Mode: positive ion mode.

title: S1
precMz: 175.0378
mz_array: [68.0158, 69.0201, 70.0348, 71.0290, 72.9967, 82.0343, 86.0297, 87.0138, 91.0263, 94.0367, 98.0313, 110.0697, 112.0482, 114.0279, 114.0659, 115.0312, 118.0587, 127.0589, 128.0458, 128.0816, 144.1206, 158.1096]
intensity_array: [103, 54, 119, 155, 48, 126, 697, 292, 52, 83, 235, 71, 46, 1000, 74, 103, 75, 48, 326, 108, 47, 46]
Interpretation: Fragments with one fitting formula: 114.0659 C4H8N3O+. No formula scored well. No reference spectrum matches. Eluted at 0.3 min.

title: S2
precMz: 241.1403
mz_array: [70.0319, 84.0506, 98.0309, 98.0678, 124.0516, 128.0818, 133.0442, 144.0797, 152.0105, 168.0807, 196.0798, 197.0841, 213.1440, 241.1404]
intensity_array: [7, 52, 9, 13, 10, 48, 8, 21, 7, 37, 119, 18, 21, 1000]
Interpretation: Losses from the precursor: CO to 213.1440. Fragments with one fitting formula: 128.0818 C5H10N3O+. No formula scored well. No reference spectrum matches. Eluted at 0.4 min.

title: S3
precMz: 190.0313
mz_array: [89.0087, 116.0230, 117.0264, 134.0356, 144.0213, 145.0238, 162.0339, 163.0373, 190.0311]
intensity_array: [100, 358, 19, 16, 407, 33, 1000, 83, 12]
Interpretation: Reads as calcium adduct ion (CaC6H13NOCl+). Eluted at 1.5 min.

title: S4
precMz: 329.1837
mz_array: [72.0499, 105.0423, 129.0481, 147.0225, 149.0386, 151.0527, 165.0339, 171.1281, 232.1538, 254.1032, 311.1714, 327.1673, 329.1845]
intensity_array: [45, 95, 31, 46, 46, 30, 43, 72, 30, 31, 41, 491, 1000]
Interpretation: Best ion formula, uncertain: C17H26N2NaO3+. A better scan would help confirm this. Eluted at 2.7 min.

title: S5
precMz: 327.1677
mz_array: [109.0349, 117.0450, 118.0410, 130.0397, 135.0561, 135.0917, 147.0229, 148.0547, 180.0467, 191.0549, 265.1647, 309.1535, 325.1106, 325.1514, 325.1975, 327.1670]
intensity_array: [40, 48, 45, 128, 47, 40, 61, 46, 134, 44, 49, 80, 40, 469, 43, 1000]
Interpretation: Fragments with one fitting formula: 135.0917 C8H11N2+, 117.0450 C7H5N2+. Formula candidates: C15H19N8O+, score 0.36. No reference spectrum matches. Eluted at 2.9 min.

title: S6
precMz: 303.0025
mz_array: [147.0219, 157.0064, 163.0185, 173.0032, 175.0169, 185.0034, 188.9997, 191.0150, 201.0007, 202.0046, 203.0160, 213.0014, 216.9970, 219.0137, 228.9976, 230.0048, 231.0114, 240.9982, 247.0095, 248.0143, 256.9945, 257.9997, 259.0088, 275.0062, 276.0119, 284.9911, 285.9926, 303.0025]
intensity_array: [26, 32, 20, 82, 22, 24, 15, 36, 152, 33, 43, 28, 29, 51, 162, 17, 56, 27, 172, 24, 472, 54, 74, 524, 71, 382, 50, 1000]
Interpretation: Reads as iron adduct ion (FeC13H13NO2S+). Eluted at 2.9 min.

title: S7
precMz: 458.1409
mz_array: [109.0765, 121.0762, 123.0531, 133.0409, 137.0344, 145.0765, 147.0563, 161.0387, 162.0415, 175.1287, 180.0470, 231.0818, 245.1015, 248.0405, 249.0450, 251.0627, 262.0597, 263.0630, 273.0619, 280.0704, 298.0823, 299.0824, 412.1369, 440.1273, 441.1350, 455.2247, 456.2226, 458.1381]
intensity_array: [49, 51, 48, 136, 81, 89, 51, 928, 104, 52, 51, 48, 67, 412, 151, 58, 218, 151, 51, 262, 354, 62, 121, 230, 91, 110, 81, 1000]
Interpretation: Fragments with one fitting formula: 145.0765 C9H9N2+, 121.0762 C7H9N2+, 109.0765 C6H9N2+. No formula scored well. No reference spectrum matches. Eluted at 3.2 min.

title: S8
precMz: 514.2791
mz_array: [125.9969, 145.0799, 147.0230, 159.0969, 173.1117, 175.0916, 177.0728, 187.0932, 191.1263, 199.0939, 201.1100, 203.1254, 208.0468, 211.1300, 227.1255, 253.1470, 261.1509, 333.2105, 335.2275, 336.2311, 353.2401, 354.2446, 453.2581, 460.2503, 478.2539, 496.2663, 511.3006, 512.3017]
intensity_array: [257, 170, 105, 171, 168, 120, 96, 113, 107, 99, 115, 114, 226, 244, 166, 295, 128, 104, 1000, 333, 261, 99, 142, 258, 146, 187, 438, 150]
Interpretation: No formula scored well. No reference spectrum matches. Eluted at 3.5 min.

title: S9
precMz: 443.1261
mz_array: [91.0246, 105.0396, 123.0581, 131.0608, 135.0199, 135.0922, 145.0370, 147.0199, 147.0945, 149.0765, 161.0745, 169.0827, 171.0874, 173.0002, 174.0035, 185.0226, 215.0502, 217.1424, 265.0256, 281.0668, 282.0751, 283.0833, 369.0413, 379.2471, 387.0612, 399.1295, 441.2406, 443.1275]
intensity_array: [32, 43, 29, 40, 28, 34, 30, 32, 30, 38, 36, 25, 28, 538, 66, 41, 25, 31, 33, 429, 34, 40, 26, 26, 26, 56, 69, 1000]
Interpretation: Fragments with one fitting formula: 171.0874 C6H11N4O2+, 131.0608 C8H7N2+. No formula scored well. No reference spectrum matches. Eluted at 3.5 min.

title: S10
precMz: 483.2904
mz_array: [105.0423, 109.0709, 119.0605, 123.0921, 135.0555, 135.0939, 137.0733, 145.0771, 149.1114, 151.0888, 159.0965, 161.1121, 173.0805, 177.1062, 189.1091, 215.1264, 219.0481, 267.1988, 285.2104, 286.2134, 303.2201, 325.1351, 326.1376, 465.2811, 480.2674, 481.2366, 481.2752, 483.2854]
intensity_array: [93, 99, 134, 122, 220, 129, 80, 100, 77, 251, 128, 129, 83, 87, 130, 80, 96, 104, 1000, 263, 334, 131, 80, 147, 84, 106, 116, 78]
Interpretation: Fragments with one fitting formula: 123.0921 C7H11N2+, 119.0605 C7H7N2+. No formula scored well. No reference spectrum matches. Eluted at 3.5 min.

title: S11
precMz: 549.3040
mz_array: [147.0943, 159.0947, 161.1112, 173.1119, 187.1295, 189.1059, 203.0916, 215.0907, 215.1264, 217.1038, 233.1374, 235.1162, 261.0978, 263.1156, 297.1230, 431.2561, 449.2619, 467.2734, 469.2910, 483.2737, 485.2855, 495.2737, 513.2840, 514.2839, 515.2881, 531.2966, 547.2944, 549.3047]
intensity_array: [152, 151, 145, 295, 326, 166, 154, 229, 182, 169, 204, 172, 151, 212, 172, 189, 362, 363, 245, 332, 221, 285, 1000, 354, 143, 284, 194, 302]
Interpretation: Best ion formula, uncertain: C28H46NaO9+. Eluted at 3.6 min.

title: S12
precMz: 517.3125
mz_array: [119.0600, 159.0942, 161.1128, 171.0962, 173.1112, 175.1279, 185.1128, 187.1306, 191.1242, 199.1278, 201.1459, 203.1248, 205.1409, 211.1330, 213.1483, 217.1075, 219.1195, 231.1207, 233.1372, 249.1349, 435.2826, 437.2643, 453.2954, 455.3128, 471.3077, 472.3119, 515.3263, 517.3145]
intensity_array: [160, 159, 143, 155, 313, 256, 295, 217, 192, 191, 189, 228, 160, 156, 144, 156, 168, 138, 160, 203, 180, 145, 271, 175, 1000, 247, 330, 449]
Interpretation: Losses from the precursor: CH2O2 + H2O to 453.2954. Fragments with one fitting formula: 119.0600 C7H7N2+. No formula scored well. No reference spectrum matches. Eluted at 3.8 min.

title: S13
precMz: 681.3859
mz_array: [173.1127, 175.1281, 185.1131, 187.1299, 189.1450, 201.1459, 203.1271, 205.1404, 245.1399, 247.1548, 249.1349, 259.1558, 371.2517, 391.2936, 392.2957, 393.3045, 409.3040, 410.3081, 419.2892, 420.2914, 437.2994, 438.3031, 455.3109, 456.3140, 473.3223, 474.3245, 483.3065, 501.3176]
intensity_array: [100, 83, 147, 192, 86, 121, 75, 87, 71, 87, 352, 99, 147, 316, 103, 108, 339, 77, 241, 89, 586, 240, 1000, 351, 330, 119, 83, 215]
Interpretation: Best ion formula, uncertain: C36H57O12+. Another ion of the same compound would help confirm this. Eluted at 3.8 min.

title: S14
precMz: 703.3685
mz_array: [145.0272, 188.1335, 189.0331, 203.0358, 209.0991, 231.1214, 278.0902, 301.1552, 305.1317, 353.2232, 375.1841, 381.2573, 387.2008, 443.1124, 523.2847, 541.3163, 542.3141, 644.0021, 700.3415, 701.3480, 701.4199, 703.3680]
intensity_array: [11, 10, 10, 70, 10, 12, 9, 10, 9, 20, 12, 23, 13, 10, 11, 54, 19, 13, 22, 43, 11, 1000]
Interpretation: Best ion formula, uncertain: C36H56NaO12+. Eluted at 3.9 min.

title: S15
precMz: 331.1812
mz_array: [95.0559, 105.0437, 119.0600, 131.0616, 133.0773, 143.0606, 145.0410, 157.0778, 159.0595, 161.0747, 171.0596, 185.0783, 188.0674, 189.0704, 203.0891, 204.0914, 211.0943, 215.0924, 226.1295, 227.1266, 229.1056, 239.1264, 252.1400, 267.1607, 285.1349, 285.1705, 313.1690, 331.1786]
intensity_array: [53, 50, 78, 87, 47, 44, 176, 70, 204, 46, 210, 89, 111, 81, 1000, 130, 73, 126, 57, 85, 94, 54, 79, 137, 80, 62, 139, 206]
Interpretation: Losses from the precursor: H2O to 313.1690. Fragments with one fitting formula: 119.0600 C7H7N2+. No formula scored well. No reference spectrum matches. Eluted at 4.0 min.

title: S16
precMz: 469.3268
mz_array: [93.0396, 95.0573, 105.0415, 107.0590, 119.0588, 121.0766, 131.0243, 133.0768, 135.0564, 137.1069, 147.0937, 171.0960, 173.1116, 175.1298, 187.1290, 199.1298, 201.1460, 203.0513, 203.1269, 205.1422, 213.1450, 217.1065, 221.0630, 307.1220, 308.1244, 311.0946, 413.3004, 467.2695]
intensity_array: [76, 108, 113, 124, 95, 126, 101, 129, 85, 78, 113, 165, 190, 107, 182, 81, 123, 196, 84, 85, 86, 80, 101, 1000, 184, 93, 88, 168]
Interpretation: Fragments with one fitting formula: 137.1069 C8H13N2+. No formula scored well. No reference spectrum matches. Eluted at 4.0 min.

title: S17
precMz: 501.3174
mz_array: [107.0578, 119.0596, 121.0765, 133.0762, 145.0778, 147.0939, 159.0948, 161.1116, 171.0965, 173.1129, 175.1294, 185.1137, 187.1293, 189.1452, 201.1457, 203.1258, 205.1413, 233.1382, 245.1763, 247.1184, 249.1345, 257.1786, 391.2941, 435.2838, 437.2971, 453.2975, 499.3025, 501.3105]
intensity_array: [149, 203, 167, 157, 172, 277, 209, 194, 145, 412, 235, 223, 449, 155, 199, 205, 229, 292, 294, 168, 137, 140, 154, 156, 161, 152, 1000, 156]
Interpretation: Fragments with one fitting formula: 133.0762 C8H9N2+. No formula scored well. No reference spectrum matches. Eluted at 4.2 min.

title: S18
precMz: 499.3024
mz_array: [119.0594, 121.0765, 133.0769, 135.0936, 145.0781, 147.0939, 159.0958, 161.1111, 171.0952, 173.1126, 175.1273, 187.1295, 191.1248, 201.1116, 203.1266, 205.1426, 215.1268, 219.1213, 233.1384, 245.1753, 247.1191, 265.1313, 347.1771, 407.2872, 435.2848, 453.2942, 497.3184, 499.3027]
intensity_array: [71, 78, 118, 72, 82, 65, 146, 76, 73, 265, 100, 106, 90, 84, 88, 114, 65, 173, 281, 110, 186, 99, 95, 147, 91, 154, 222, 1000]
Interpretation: Losses from the precursor: CH2O2 + H2O to 435.2848. Fragments with one fitting formula: 121.0765 C7H9N2+. No formula scored well. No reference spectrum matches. Eluted at 4.2 min.

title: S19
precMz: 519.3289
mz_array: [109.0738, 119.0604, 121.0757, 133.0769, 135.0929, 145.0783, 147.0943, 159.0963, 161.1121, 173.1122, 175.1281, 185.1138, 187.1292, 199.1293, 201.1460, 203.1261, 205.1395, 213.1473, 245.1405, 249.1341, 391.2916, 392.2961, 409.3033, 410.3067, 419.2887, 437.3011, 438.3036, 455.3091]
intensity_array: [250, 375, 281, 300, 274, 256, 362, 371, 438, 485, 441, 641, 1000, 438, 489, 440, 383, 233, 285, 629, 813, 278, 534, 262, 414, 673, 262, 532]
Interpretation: Fragments with one fitting formula: 121.0757 C7H9N2+, 119.0604 C7H7N2+. No formula scored well. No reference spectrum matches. Eluted at 4.2 min.

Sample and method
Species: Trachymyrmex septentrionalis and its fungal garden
Instrument: impact HD
Latitude and longitude as deposited: 35.86 N, 78.76 W
Extract: dichloromethane:methanol 2:1
Material: fungus garden
Title: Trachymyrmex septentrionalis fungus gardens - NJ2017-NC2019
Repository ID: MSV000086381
